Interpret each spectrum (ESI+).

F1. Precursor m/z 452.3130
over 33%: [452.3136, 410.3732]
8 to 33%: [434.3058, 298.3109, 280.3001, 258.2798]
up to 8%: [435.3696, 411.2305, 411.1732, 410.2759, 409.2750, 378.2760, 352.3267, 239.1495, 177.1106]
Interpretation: Best ion formula, uncertain: C22H47NO6P+. Elutes at 141 s.

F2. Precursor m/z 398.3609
over 33%: [398.3618 [C24H48NO3+ precursor], 313.2053, 309.2791 [C20H37O2+]]
8 to 33%: [295.1941]
up to 8%: [381.3315, 336.2259, 331.2133, 315.2185, 315.2024, 308.3048, 297.1970, 296.1951]
Interpretation: Best ion formula, uncertain: C24H48NO3+. Elutes at 138 s.

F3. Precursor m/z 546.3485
over 33%: [546.3518 [C26H54NNaO7P+ precursor], 487.2785 [C23H45NaO7P+], 428.3731 [C25H50NO4+]]
8 to 33%: [377.1961, 313.2054, 195.0351]
up to 8%: [544.6348, 369.2998 [C22H41O4+], 355.2505, 355.2216, 341.3050 [C21H41O3+], 336.2153, 331.2135, 295.1941, 146.9824 [C2H5NaO4P+], 104.1074 [C5H14NO+]]
Interpretation: Tentatively the lipid LPC 18:0 or its isomer PC O-18:0 (C26H54NO7P, [M+Na]+). This scan alone may not settle the call. Elutes at 139 s.

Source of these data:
Organism or sample type: Rattus norvegicus
Preparation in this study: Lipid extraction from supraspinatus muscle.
Time: 10 days after surgery
Health: rotator cuff tear
Material: supraspinatus muscle
Setting: left shoulder
Data set: Metabolomics Workbench ST000666 - GNPS - Rat Rotator Cuff Lipidomics
Keywords: Metabolomics Workbench, ST000666, MS analysis
Accession: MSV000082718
